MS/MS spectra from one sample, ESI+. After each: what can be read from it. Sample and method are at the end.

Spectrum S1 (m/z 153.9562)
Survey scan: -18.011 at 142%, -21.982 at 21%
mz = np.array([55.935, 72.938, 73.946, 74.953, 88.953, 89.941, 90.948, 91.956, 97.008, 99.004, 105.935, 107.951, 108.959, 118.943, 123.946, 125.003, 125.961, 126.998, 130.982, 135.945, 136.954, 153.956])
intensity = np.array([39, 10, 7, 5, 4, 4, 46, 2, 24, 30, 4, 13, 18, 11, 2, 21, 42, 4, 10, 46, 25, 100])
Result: Reads as inorganic or metal-containing ion. (p = 0.80). Retention time: 95 s. Collision energy 30.

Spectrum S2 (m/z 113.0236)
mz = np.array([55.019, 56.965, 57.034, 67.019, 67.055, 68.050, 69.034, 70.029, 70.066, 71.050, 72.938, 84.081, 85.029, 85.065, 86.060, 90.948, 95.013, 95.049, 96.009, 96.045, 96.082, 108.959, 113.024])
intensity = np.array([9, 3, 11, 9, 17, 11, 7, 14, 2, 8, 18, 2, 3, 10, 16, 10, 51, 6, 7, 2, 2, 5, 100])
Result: By mass alone: 95.013 C5H3O2+, 85.029 C4H5O2+, 69.034 C4H5O+, 67.019 C4H3O+, 57.034 C3H5O+, 55.019 C3H3O+. The spectrum may be mixed. Retention time: 98 s. Collision energy 30.

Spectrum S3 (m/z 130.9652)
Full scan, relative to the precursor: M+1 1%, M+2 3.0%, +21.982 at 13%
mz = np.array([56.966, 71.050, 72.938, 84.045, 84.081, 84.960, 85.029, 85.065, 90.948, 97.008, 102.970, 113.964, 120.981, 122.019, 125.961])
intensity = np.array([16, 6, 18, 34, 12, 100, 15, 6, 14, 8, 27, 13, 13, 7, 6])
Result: Reads as inorganic or metal-containing ion. (p = 0.80). Retention time: 97 s. Collision energy 30.

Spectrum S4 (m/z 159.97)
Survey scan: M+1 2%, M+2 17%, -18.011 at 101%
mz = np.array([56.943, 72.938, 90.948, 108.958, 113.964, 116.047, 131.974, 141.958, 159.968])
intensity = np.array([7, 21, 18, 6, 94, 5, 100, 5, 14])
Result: Reads as inorganic or metal-containing ion. (p = 0.80). Retention time: 97 s. Collision energy 30.

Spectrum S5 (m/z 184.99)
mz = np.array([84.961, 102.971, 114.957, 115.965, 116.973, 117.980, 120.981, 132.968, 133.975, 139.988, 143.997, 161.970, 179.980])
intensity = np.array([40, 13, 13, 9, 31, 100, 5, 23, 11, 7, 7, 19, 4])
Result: Reads as inorganic or metal-containing ion. (p = 0.80). Retention time: 93 s. Collision energy 30.

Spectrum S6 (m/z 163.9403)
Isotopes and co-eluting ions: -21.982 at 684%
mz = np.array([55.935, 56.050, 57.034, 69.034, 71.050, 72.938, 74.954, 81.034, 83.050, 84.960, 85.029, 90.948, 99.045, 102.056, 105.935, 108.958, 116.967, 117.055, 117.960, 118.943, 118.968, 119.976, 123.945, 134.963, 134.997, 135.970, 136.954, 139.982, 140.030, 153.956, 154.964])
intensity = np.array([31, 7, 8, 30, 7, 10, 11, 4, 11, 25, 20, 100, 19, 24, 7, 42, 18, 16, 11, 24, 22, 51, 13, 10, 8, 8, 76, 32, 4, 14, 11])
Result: Reads as inorganic or metal-containing ion. (p = 0.80). Retention time: 96 s. Collision energy 30.

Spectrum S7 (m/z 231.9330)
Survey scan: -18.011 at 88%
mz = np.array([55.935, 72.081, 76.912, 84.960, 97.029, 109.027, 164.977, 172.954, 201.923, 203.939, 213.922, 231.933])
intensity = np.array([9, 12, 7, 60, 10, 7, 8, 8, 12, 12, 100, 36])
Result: Reads as inorganic or metal-containing ion. (p = 0.80). Retention time: 94 s. Collision energy 30.

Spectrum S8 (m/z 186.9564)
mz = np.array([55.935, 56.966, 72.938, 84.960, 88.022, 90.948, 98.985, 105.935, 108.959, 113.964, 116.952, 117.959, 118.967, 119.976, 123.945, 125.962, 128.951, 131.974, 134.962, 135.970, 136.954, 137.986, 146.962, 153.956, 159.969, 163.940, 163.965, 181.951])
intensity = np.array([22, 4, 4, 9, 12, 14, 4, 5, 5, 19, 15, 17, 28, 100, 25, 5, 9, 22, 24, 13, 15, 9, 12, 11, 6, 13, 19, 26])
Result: Reads as inorganic or metal-containing ion. (p = 0.80) The spectrum may be mixed. Retention time: 96 s. Collision energy 30.

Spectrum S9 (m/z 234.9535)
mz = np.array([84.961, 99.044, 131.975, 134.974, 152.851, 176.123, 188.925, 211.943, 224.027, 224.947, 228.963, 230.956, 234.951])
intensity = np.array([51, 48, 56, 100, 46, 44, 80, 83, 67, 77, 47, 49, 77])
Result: Reads as inorganic or metal-containing ion. (p = 0.65) The spectrum may be mixed. Retention time: 94 s. Collision energy 30.

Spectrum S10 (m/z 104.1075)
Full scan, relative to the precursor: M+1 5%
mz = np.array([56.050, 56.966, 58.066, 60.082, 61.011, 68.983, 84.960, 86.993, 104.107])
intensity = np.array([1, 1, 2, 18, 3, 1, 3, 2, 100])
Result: By mass alone: 60.082 C3H10N+, 58.066 C3H8N+. Retention time: 95 s. Collision energy 30.

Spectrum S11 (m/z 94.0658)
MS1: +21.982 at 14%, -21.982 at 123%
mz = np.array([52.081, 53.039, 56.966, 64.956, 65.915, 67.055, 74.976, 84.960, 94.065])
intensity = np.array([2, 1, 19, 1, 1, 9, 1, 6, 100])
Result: By mass alone: 67.055 C5H7+, 53.039 C4H5+. Retention time: 96 s. Collision energy 30.

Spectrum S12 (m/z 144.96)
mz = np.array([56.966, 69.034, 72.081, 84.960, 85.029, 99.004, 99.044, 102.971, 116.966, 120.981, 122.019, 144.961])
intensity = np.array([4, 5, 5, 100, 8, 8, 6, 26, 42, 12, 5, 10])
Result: Reads as inorganic or metal-containing ion. (p = 0.80) The spectrum may be mixed. Retention time: 98 s. Collision energy 30.

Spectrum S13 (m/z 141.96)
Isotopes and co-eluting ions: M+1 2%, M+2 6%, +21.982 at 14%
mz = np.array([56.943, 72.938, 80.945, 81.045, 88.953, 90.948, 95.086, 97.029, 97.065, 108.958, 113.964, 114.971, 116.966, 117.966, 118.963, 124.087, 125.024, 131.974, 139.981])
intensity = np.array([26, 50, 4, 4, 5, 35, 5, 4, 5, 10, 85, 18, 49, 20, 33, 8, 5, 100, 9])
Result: Reads as inorganic or metal-containing ion. (p = 0.80). Retention time: 98 s. Collision energy 30.

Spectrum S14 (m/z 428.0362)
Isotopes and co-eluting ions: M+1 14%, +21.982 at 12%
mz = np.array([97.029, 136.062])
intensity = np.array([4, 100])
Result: Unassigned. Retention time: 97 s. Collision energy 30.

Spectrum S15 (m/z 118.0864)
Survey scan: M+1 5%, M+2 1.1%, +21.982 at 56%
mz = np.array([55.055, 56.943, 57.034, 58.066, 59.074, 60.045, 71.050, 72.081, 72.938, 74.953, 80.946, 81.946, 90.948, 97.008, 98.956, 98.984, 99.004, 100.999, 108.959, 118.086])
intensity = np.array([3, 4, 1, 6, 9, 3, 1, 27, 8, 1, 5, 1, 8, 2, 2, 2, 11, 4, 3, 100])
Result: By mass alone: 72.081 C4H10N+, 71.050 C4H7O+, 60.045 C2H6NO+, 58.066 C3H8N+, 55.055 C4H7+. Retention time: 97 s. Collision energy 30.

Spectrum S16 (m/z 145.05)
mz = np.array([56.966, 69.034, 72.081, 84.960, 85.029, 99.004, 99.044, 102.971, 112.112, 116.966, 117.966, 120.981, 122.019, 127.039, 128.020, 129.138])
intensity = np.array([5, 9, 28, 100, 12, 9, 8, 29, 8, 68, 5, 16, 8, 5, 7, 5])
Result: By mass alone: 85.029 C4H5O2+, 69.034 C4H5O+. The spectrum may be mixed. Retention time: 94 s. Collision energy 30.

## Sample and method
Organism: Zea mays
Mass spectrometer: Thermo Q Exactive Orbitrap
Study design: Maize plants were grown under different temperature regimes (normal, hot day, hot day and hot night). Developing kernels were sampled at several days after pollination.
Material: Maize kernel
Method: positive mode
Time: 16 days after pollination
Treatment: control temperature (normal day / normal night)
Sample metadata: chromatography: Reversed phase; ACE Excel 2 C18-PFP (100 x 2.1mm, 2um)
Study: 2014 Biotron Experiment Metabolites
Repository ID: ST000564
